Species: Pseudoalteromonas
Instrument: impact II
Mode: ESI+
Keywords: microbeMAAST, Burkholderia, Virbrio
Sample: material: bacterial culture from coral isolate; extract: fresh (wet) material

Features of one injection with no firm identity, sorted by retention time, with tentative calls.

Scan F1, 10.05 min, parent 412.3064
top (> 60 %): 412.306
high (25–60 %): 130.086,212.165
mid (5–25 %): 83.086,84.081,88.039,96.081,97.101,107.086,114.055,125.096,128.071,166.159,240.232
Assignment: Candidate ion formulas, none certain: C23H42NO5+ (score 0.83, explains 86%). By mass alone: 166.159 C11H20N+, 130.086 C6H12NO2+, 125.096 C8H13O+.

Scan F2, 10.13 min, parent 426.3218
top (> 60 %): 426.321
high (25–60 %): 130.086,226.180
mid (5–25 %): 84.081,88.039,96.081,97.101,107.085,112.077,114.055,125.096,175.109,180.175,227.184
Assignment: Candidate ion formulas, none certain: C24H44NO5+ (score 0.76, explains 81%). By mass alone: 130.086 C6H12NO2+, 97.101 C7H13+, 84.081 C5H10N+.

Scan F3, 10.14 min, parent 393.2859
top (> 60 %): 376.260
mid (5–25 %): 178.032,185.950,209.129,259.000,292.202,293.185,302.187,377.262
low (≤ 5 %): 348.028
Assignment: [M+NH4]+ of C21H33N3O3; best candidate, uncertain: CC(C)(C)C(=O)Nc1cc(NC(=O)C(C)(C)C)cc(NC(=O)C(C)(C)C)c1. Likely class: Benzene and substituted derivatives. (p = 0.65).
Chance of each structure for C21H33N3O3 [M+NH4]+: 65% CC(C)(C)C(=O)Nc1cc(NC(=O)C(C)(C)C)cc(NC(=O)C(C)(C)C)c1; 5% N-[3,5-bis(2-methylbutanoylamino)phenyl]-2-methylbutanamide, CCC(C)C(=O)Nc1cc(NC(=O)C(C)CC)cc(NC(=O)C(C)CC)c1; 30% not listed

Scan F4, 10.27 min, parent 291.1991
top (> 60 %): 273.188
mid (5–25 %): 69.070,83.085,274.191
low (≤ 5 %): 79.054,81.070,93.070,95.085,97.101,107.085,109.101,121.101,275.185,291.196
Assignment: Ion formula probably C15H31O3S+. A better scan would help confirm this. (p = 0.72)

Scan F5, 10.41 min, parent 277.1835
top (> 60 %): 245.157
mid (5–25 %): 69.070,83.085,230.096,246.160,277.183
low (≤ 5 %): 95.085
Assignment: Candidate ion formulas, none certain: C14H29O3S+ (score 0.17, explains 62%). Neutral losses: CH4O to 245.157. By mass alone: 83.085 C6H11+, 69.070 C5H9+.

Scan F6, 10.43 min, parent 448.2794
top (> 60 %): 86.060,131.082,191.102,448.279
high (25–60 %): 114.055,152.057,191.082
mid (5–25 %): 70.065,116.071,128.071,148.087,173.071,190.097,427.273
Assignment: By mass alone: 131.082 C5H11N2O2+, 114.055 C5H8NO2+, 86.060 C4H8NO+.

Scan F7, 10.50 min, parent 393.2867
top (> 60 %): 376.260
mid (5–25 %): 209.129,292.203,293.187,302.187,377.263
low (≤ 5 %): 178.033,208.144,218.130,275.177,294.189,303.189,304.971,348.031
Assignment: [M+NH4]+ of C21H33N3O3; best candidate, uncertain: CC(C)(C)C(=O)Nc1cc(NC(=O)C(C)(C)C)cc(NC(=O)C(C)(C)C)c1. (p = 0.67).
Chance of each structure for C21H33N3O3 [M+NH4]+: 67% CC(C)(C)C(=O)Nc1cc(NC(=O)C(C)(C)C)cc(NC(=O)C(C)(C)C)c1; 5% N-[3,5-bis(2-methylbutanoylamino)phenyl]-2-methylbutanamide, CCC(C)C(=O)Nc1cc(NC(=O)C(C)CC)cc(NC(=O)C(C)CC)c1; 28% not listed

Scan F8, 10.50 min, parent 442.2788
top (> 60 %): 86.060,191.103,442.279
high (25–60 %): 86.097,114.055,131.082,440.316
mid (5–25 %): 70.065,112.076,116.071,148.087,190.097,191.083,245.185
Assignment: By mass alone: 131.082 C5H11N2O2+, 114.055 C5H8NO2+, 86.060 C4H8NO+.

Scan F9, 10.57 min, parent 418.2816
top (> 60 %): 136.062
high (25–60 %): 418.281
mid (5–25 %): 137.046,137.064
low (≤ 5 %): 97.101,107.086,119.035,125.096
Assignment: Ion C22H36N5O3+, likely [M+H]+ of C22H35N5O3; structure open. (p = 0.76)

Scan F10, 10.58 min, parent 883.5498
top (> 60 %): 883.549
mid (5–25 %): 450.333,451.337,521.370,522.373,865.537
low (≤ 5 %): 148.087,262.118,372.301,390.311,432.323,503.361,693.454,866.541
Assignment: Neutral losses: H2O to 865.537. By mass alone: 148.087 C8H10N3+.

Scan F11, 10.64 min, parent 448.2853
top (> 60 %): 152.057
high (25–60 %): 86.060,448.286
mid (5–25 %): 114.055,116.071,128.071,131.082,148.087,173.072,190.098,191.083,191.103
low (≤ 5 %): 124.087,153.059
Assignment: By mass alone: 131.082 C5H11N2O2+, 114.055 C5H8NO2+, 86.060 C4H8NO+.

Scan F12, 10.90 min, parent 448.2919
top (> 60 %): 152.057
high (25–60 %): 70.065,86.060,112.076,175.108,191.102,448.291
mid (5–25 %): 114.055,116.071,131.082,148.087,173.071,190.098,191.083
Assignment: Ion C23H38N5O4+, likely [M+H]+ of C23H37N5O4; structure open. A better scan would help confirm this. (p = 0.82).
Chance of each structure for C23H37N5O4 [M+H]+: 11% O=C(O)CCCCCCCCCCCCCCCCC(=O)Nc1nc2[nH]cnc2c(=O)[nH]1 (in silico); 4% CCCCCCC(=O)CC(CC(=O)CCCCCC)OCn1cnc2c(=O)[nH]c(N)nc21; 85% not listed

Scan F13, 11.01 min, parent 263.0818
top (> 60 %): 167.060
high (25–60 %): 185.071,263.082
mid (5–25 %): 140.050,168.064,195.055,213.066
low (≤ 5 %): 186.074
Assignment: [M+H]+ of C16H10N2O2; best candidate, uncertain: furan-2-yl(9H-pyrido[3,4-b]indol-1-yl)methanone, O=C(c1ccco1)c1nccc2c1[nH]c1ccccc12. (p = 0.66).
Chance of each structure for C16H10N2O2 [M+H]+: 66% furan-2-yl(9H-pyrido[3,4-b]indol-1-yl)methanone, O=C(c1ccco1)c1nccc2c1[nH]c1ccccc12; 3% furan-2-yl(pyrrolo[1,2-a]quinoxalin-4-yl)methanone, O=C(c1ccco1)c1nc2ccccc2n2cccc12; 31% not listed

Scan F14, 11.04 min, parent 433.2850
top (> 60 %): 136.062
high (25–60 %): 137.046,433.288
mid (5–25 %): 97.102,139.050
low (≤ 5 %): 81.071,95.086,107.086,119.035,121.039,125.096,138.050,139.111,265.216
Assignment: By mass alone: 139.050 C6H7N2O2+, 97.102 C7H13+.

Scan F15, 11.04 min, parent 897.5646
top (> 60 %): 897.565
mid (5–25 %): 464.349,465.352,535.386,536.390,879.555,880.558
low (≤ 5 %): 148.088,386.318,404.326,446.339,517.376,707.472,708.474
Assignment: Ion C43H77N8O12+, likely [M+H]+ of C43H76N8O12; structure open. (p = 0.76).
Chance of each structure for C43H76N8O12 [M+H]+: 12% CCCCCCCCCCCCCCCC(=O)NC(Cc1cnc[nH]1)C(O)CC(O)CC(=O)NC(C)C(=O)NC(CCCN(O)C(C)=O)C(=O)NC(CCCN(O)C(C)=O)C(=O)O (in silico); 88% not listed

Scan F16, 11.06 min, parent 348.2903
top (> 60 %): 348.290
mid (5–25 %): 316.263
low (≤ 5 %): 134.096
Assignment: Ion formula probably C22H38NO2+. A better scan would help confirm this. (p = 0.84)

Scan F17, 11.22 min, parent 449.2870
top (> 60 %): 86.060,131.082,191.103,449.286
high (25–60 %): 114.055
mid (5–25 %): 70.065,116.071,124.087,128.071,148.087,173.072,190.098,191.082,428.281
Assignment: Candidate ion formulas, none certain: C22H37N6O4+ (score 0.12, explains 91%). By mass alone: 131.082 C5H11N2O2+, 114.055 C5H8NO2+, 86.060 C4H8NO+.

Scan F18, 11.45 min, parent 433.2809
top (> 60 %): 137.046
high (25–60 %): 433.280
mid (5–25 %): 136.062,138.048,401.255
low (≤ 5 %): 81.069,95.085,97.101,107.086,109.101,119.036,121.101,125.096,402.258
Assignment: Ion formula probably C23H37N4O4+. (p = 0.61)

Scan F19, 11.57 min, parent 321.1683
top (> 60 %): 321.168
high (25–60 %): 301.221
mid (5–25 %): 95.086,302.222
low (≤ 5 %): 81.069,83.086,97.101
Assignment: By mass alone: 97.101 C7H13+, 83.086 C6H11+, 81.069 C6H9+.

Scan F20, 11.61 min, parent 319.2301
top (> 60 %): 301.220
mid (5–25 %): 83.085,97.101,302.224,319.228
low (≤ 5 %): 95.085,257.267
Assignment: Ion C17H35O3S+, likely [M+H]+ of C17H34O3S; structure open. Likely class: Fatty Acyls. (p = 0.83)

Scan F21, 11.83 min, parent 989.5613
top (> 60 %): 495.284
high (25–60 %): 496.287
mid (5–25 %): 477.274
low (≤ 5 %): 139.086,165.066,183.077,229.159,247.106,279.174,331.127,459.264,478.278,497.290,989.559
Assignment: Ion formula probably C58H77N4O10+. (p = 0.66)

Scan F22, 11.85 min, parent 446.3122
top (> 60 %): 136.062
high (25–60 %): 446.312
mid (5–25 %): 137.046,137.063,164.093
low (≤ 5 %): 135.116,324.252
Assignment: Ion formula probably C24H40N5O3+. (p = 0.64).
Chance of each structure for C24H39N5O3 [M+H]+: 14% O=C(O)CCCCCCCCCCCCCCCCCC(=O)Nc1ncnc2nc[nH]c12 (in silico); 5% CCCCCCCCCCCCCC(=O)Nc1ncnc2c1ncn2C1CCC(CO)O1; 81% not listed

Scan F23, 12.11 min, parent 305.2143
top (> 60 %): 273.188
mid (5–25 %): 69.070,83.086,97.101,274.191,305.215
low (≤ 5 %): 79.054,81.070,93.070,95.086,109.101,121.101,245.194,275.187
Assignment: Candidate ion formulas, none certain: C16H33O3S+ (score 0.88, explains 83%). Top candidate: [M+H]+ of C16H32O3S. Neutral losses: CH4O to 273.188. By mass alone: 97.101 C7H13+, 83.086 C6H11+, 69.070 C5H9+.

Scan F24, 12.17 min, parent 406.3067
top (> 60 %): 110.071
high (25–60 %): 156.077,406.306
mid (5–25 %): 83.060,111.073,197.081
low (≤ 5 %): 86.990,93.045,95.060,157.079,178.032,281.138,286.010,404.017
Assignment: Ion C23H40N3O3+, likely [M+H]+ of C23H39N3O3; structure open. (p = 0.98)

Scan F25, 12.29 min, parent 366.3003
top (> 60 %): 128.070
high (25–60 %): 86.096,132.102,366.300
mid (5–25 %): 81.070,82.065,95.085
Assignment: Probably FA 16:2 amide of leucine, C22H39NO3, as [M+H]+. (p = 0.79)

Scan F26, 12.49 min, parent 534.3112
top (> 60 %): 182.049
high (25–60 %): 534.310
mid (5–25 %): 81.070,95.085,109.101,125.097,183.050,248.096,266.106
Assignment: By mass alone: 109.101 C8H13+, 95.085 C7H11+, 81.070 C6H9+.

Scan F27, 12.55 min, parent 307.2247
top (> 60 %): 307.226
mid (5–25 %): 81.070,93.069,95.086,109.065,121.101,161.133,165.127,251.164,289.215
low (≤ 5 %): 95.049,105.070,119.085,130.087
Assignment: Ion formula probably C19H31O3+. (p = 0.59)

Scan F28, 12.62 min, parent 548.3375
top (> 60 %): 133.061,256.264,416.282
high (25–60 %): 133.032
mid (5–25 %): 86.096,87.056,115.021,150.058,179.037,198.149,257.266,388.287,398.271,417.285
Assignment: Ion formula probably C26H50N3O7S+. (p = 0.77)

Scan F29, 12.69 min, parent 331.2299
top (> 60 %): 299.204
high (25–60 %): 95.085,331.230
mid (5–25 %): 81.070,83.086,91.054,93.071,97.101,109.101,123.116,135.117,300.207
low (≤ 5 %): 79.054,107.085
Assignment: Candidate ion formulas, none certain: C18H35O3S+ (score 0.46, explains 87%). Neutral losses: CH4O to 299.204. By mass alone: 109.101 C8H13+, 95.085 C7H11+, 81.070 C6H9+.
